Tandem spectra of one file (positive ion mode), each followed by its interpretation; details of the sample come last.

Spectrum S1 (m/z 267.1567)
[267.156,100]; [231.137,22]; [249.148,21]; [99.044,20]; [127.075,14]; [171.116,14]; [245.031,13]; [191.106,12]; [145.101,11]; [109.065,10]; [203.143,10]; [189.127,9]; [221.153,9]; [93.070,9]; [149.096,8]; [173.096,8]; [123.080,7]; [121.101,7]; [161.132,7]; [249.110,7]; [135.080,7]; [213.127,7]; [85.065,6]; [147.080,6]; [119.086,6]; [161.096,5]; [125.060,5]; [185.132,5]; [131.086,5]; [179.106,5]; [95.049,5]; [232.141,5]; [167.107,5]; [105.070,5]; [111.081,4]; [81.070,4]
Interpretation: Tentative composition C13H24NaO4+. A better scan would help confirm this. tR 158 s.
Peak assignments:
- 81.070 C6H9+ (loss of C7H15NaO4)
- 85.065 C5H9O+ (loss of C8H15NaO3)
- 93.070 C7H9+ (loss of C6H15NaO4)
- 95.049 C6H7O+ (loss of C7H17NaO3)
- 99.044 C5H7O2+ (loss of C8H17NaO2)
- 105.070 C8H9+ (loss of C5H15NaO4)
- 109.065 C7H9O+ (loss of C6H15NaO3)
- 111.081 C7H11O+ (loss of C6H13NaO3)
- 119.086 C9H11+ (loss of C4H13NaO4)
- 121.101 C9H13+ (loss of C4H11NaO4)
- 123.080 C8H11O+ (loss of C5H13NaO3)
- 125.060 C7H9O2+ (loss of C6H15NaO2)
- 127.075 C7H11O2+ (loss of C6H13NaO2)
- 131.086 C10H11+ (loss of C3H13NaO4)
- 135.080 C9H11O+ (loss of C4H13NaO3)
- 145.101 C11H13+ (loss of C2H11NaO4)
- 147.080 C10H11O+ (loss of C3H13NaO3)
- 149.096 C10H13O+ (loss of C3H11NaO3)
- 161.096 C11H13O+ (loss of C2H11NaO3)
- 161.132 C12H17+ (loss of CH7NaO4)
- 167.107 C10H15O2+ (loss of C3H9NaO2)
- 171.116 C13H15+ (loss of H9NaO4)
- 179.106 C11H15O2+ (loss of C2H9NaO2)
- 189.127 C13H17O+ (loss of H7NaO3)
- 267.156 C13H24NaO4+ (precursor)

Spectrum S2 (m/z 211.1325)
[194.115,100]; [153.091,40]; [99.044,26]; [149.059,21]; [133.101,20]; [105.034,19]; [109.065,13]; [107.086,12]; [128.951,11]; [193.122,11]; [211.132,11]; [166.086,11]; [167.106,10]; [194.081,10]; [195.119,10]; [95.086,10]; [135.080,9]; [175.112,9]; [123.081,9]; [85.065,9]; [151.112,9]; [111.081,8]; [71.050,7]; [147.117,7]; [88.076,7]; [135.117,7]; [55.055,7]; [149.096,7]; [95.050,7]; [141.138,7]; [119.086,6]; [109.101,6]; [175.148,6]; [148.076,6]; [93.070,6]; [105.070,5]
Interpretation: Ion C12H19O3+, likely [M+H]+ of C12H18O3; structure open. tR 159 s.
Peak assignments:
- 55.055 C4H7+ (loss of C8H12O3)
- 71.050 C4H7O+ (loss of C8H12O2)
- 85.065 C5H9O+ (loss of C7H10O2)
- 93.070 C7H9+ (loss of C5H10O3)
- 95.050 C6H7O+ (loss of C6H12O2)
- 95.086 C7H11+ (loss of C5H8O3)
- 99.044 C5H7O2+ (loss of C7H12O)
- 105.034 C7H5O+ (loss of C5H14O2)
- 105.070 C8H9+ (loss of C4H10O3)
- 107.086 C8H11+ (loss of C4H8O3)
- 109.065 C7H9O+ (loss of C5H10O2)
- 109.101 C8H13+ (loss of C4H6O3)
- 111.081 C7H11O+ (loss of C5H8O2)
- 119.086 C9H11+ (loss of C3H8O3)
- 123.081 C8H11O+ (loss of C4H8O2)
- 133.101 C10H13+ (loss of C2H6O3)
- 135.080 C9H11O+ (loss of C3H8O2)
- 135.117 C10H15+ (loss of C2H4O3)
- 147.117 C11H15+ (loss of CH2O2 + H2O)
- 149.059 C9H9O2+ (loss of C3H10O)
- 149.096 C10H13O+ (loss of C2H6O2)
- 151.112 C10H15O+ (loss of C2H4O2)
- 153.091 C9H13O2+ (loss of C3H6O)
- 167.106 C10H15O2+ (loss of C2H4O)
- 175.112 C12H15O+ (loss of 2 H2O)
- 193.122 C12H17O2+ (loss of H2O)
- 211.132 C12H19O3+ (precursor)

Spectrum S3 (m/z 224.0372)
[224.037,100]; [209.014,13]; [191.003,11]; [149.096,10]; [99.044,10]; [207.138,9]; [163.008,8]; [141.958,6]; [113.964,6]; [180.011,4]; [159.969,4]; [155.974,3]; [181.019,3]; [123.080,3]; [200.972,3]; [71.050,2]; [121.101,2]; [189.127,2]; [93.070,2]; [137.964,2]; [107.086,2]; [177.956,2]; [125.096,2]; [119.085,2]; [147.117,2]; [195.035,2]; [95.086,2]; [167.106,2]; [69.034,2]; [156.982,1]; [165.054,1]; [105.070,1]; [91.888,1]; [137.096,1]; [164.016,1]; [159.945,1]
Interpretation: Ion C10H10NO3S+, likely [M+H]+ of C10H9NO3S; structure open. A better scan would help confirm this. tR 160 s.
Peak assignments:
- 69.034 C4H5O+ (loss of C6H5NO2S)
- 71.050 C4H7O+ (loss of C6H3NO2S)
- 93.070 C7H9+ (loss of C3HNO3S)
- 99.044 C5H7O2+ (loss of C5H3NOS)
- 105.070 C8H9+ (loss of C2HNO3S)
- 113.964 C3NO2S+ (loss of C7H10O)
- 141.958 C4NO3S+ (loss of C6H10)
- 156.982 C5H3NO3S+•
- 163.008 C8H5NOS+•
- 164.016 C8H6NOS+ (loss of C2H4O2)
- 165.054 C9H9O3+ (loss of CHNS)
- 180.011 C8H6NO2S+ (loss of C2H4O)
- 181.019 C8H7NO2S+•
- 191.003 C9H5NO2S+•
- 195.035 C9H9NO2S+•
- 209.014 C9H7NO3S+•
- 224.037 C10H10NO3S+ (precursor)

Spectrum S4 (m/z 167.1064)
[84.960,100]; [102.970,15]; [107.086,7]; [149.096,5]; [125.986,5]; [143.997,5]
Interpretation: Tentative composition C10H15O2+. Much of the strong signal is not assigned to this ion. tR 160 s.

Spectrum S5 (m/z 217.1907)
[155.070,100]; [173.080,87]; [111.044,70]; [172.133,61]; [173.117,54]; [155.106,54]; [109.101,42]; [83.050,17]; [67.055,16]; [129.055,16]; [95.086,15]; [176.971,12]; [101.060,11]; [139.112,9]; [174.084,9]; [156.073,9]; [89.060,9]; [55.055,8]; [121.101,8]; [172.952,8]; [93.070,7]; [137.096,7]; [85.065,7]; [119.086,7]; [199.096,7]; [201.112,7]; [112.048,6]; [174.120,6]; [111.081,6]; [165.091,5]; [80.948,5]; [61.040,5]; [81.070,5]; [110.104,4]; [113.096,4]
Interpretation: Tentative composition C11H25N2O2+. Another ion of the same compound would help confirm this. Much of the strong signal is not assigned to this ion. tR 162 s.

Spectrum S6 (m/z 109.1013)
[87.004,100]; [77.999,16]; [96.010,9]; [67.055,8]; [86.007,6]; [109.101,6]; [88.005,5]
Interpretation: The ion is C8H13+. A better scan would help confirm this. Much of the strong signal is not assigned to this ion. tR 162 s.

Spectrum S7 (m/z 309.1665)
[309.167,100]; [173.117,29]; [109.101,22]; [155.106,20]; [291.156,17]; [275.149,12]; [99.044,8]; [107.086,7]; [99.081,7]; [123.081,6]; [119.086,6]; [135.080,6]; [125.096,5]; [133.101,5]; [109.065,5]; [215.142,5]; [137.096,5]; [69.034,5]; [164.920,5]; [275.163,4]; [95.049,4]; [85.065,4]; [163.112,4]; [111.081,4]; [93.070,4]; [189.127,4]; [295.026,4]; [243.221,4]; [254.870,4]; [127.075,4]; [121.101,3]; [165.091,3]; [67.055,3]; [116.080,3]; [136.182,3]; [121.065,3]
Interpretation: Tentative composition C15H26NaO5+. tR 163 s.
Peak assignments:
- 67.055 C5H7+
- 69.034 C4H5O+
- 85.065 C5H9O+
- 93.070 C7H9+
- 95.049 C6H7O+
- 99.044 C5H7O2+
- 99.081 C6H11O+
- 107.086 C8H11+
- 109.065 C7H9O+
- 109.101 C8H13+
- 111.081 C7H11O+ (loss of C8H15NaO4)
- 119.086 C9H11+ (loss of C6H15NaO5)
- 121.065 C8H9O+ (loss of C7H17NaO4)
- 121.101 C9H13+ (loss of C6H13NaO5)
- 123.081 C8H11O+ (loss of C7H15NaO4)
- 125.096 C8H13O+ (loss of C7H13NaO4)
- 127.075 C7H11O2+ (loss of C8H15NaO3)
- 133.101 C10H13+ (loss of C5H13NaO5)
- 135.080 C9H11O+ (loss of C6H15NaO4)
- 137.096 C9H13O+ (loss of C6H13NaO4)
- 155.106 C9H15O2+ (loss of C6H11NaO3)
- 163.112 C11H15O+ (loss of C4H11NaO4)
- 165.091 C10H13O2+ (loss of C5H13NaO3)
- 173.117 C9H17O3+ (loss of C6H9NaO2)
- 189.127 C13H17O+ (loss of C2H9NaO4)
- 215.142 C15H19O+ (loss of H7NaO4)
- 291.156 C15H24NaO4+ (loss of H2O)
- 309.167 C15H26NaO5+ (precursor)

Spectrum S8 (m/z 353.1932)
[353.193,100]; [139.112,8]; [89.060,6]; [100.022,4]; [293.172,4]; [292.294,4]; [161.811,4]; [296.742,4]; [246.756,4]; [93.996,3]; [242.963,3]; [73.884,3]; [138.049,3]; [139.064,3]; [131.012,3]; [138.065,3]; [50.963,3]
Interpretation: Tentative composition C17H30NaO6+. A better scan would help confirm this. tR 163 s.

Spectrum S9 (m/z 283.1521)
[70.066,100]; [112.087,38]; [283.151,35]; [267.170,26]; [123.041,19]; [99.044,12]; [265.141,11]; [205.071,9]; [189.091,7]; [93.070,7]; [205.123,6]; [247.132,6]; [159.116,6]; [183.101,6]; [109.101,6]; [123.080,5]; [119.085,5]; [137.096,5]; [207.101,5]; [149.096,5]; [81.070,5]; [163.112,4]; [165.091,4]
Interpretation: Neutral losses: H2O to 265.141. Fragments with one fitting formula: 159.116 C12H15+, 137.096 C9H13O+, 123.080 C8H11O+, 119.085 C9H11+, 112.087 C5H10N3+, 109.101 C8H13+, 99.044 C5H7O2+, 93.070 C7H9+. tR 164 s.

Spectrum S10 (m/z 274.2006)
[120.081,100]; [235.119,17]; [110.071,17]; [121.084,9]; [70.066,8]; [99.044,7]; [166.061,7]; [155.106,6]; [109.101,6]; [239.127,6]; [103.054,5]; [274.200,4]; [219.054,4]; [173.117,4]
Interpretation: Tentative composition C14H28NO4+. A better scan would help confirm this. tR 164 s.
Peak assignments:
- 70.066 C4H8N+
- 99.044 C5H7O2+ (loss of C9H21NO2)
- 103.054 C8H7+ (loss of C6H21NO4)
- 109.101 C8H13+ (loss of C6H15NO4)
- 120.081 C8H10N+ (loss of C6H18O4)
- 155.106 C9H15O2+ (loss of C5H13NO2)
- 173.117 C9H17O3+ (loss of C5H11NO)
- 274.200 C14H28NO4+ (precursor)

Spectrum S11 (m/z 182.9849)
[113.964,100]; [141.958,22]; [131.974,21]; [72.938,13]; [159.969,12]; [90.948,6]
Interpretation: Reads as inorganic or metal-containing ion. tR 165 s.

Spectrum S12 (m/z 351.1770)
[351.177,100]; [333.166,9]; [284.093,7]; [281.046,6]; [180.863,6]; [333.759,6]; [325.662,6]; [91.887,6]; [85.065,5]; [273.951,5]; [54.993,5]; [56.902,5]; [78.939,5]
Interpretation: The ion is C17H28NaO6+. Another ion of the same compound would help confirm this. tR 165 s.

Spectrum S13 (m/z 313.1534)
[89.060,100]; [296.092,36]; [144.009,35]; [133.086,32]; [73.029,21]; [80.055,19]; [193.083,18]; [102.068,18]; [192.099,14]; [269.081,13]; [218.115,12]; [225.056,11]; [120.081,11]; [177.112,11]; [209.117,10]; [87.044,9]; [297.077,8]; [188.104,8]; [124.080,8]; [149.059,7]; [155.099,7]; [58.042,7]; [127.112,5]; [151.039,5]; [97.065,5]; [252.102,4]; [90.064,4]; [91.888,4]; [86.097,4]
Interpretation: Tentatively Phe-Phe, NC(Cc1ccccc1)C(=O)NC(Cc1ccccc1)C(=O)O or a related isomer (C18H20N2O3, [M+H]+). A better scan would help confirm this. tR 165 s.
Possible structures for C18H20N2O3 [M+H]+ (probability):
- 67% Phe-Phe, NC(Cc1ccccc1)C(=O)NC(Cc1ccccc1)C(=O)O
- 33% other
Peak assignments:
- 73.029 C3H5O2+
- 86.097 C5H12N+
- 87.044 C4H7O2+
- 97.065 C6H9O+
- 120.081 C8H10N+ (loss of C10H11NO3)
- 127.112 C8H15O+ (loss of C10H6N2O2)
- 149.059 C9H9O2+ (loss of C9H12N2O)
- 151.039 C8H7O3+ (loss of C10H14N2)
- 209.117 C12H17O3+ (loss of C6H4N2)
- 225.056 C14H9O3+ (loss of C4H12N2)
- 252.102 C16H14NO2+ (loss of C2H7NO)

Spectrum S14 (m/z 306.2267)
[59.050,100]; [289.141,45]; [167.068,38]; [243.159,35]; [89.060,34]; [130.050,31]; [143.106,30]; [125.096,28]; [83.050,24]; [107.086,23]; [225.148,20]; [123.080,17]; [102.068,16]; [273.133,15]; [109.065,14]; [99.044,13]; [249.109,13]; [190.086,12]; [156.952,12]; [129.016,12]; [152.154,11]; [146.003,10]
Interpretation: Tentative composition C15H32NO5+. tR 166 s.
Peak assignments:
- 59.050 C3H7O+
- 83.050 C5H7O+
- 89.060 C4H9O2+
- 99.044 C5H7O2+
- 107.086 C8H11+ (loss of C7H21NO5)
- 109.065 C7H9O+ (loss of C8H23NO4)
- 123.080 C8H11O+ (loss of C7H21NO4)
- 125.096 C8H13O+ (loss of C7H19NO4)
- 143.106 C8H15O2+ (loss of C7H17NO3)
- 225.148 C13H21O3+ (loss of C2H11NO2)
- 243.159 C13H23O4+ (loss of C2H9NO)

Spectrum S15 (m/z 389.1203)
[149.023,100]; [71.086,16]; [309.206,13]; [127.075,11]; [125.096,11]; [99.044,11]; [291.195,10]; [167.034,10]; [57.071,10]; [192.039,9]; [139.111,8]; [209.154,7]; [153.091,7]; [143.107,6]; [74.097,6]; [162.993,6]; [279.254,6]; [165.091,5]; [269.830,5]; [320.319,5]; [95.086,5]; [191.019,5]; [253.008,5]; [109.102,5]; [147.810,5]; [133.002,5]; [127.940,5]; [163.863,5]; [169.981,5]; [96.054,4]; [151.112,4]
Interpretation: Ion C18H22NaO8+, likely [M+Na]+ of C18H22O8; structure open. A better scan would help confirm this. tR 167 s.
Peak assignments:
- 57.071 C4H9+
- 71.086 C5H11+
- 95.086 C7H11+
- 99.044 C5H7O2+
- 109.102 C8H13+
- 125.096 C8H13O+
- 127.075 C7H11O2+
- 139.111 C9H15O+
- 143.107 C8H15O2+
- 149.023 C8H5O3+
- 151.112 C10H15O+
- 153.091 C9H13O2+
- 165.091 C10H13O2+
- 167.034 C8H7O4+
- 191.019 C6H7O7+ (loss of C12H15NaO)

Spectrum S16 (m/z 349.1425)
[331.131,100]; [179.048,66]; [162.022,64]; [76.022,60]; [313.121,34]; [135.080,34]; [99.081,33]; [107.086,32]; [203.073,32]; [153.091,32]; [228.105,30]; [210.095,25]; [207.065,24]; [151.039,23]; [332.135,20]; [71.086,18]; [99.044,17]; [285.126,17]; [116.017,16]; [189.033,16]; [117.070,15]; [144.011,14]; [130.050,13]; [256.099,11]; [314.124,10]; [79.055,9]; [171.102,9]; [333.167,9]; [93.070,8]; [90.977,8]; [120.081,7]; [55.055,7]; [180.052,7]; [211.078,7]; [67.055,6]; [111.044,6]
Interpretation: Ion C14H25N2O6S+, likely [M+H]+ of C14H24N2O6S; structure open. tR 168 s.
Possible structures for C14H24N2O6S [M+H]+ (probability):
- 10% CCCCCC(=O)C(CC(=O)O)SCC(N)C(=O)NCC(=O)O (in silico)
- 90% other
Peak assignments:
- 55.055 C4H7+
- 67.055 C5H7+
- 71.086 C5H11+
- 76.022 C2H6NS+
- 79.055 C6H7+
- 93.070 C7H9+
- 99.044 C5H7O2+
- 99.081 C6H11O+
- 107.086 C8H11+
- 111.044 C6H7O2+
- 116.017 C4H6NOS+
- 117.070 C9H9+
- 120.081 C8H10N+
- 130.050 C5H8NO3+
- 135.080 C9H11O+
- 144.011 C5H6NO2S+
- 151.039 C8H7O3+ (loss of C6H18N2O3S)
- 153.091 C9H13O2+ (loss of C5H12N2O4S)
- 162.022 C5H8NO3S+ (loss of C9H17NO3)
- 171.102 C9H15O3+ (loss of C5H10N2O3S)
- 203.073 C9H15O3S+ (loss of C5H10N2O3)
- 207.065 C11H11O4+ (loss of C3H14N2O2S)
- 210.095 C11H16NOS+ (loss of C3H9NO5)
- 211.078 C11H15O2S+ (loss of C3H10N2O4)
- 228.105 C11H18NO2S+ (loss of C3H7NO4)
- 256.099 C12H18NO3S+ (loss of C2H7NO3)
- 285.126 C13H21N2O3S+ (loss of CH2O2 + H2O)
- 313.121 C14H21N2O4S+ (loss of 2 H2O)
- 331.131 C14H23N2O5S+ (loss of H2O)

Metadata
Sample origin: Homo sapiens
Acquired on: Q Exactive
Study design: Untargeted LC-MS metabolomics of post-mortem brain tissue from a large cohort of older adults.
This injection: material: brain tissue
Study: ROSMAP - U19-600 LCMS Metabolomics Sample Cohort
